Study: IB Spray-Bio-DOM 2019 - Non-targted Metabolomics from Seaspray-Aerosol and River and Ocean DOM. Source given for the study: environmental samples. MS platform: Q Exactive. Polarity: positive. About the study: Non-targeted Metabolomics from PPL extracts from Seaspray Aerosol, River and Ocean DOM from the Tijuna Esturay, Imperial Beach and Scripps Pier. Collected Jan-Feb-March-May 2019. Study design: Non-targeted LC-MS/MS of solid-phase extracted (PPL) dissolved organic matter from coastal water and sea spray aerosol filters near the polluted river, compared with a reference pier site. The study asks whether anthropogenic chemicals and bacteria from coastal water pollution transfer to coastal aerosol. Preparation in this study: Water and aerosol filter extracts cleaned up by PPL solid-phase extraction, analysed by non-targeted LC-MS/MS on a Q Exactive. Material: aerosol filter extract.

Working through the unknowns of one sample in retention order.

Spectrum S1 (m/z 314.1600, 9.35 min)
(95.086, 20) "C7H11+"
(107.086, 29) "C8H11+"
(119.086, 41) "C9H11+"
(121.101, 18)
(133.101, 38) "C10H13+"
(147.117, 18) "C11H15+"
(159.117, 33) "C12H15+"
(163.112, 21) "C11H15O+"
(165.091, 64) "C10H13O2+"
(173.133, 27) "C13H17+"
(180.115, 100) "C11H16O2+•"
(219.138, 83) "C14H19O2+ loss of CH5NO4"
(268.097, 26)
(286.107, 19)
Call: C15H24NO6+; most likely C15H20O6 as [M+NH4]+. No structure assigned. This scan alone may not settle the call.

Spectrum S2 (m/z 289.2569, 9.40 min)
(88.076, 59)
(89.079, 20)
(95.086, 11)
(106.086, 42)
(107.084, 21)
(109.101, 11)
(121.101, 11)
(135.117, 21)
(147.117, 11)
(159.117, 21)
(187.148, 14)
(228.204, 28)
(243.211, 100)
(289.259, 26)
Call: By mass alone: 88.076 C4H10NO+. Formula: undetermined. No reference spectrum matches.

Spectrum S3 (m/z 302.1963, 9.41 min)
(79.054, 21) "C6H7+"
(81.070, 13) "C6H9+"
(91.054, 12) "C7H7+"
(93.070, 14) "C7H9+"
(95.086, 11) "C7H11+"
(99.044, 38) "C5H7O2+"
(101.060, 17) "C5H9O2+"
(105.070, 11) "C8H9+"
(107.086, 100) "C8H11+"
(109.101, 23) "C8H13+"
(117.055, 41) "C5H9O3+"
(125.096, 20) "C8H13O+"
(151.112, 9) "C10H15O+"
(267.196, 29)
Call: C15H28NO5+; most likely C15H24O5 as [M+NH4]+. No structure assigned.
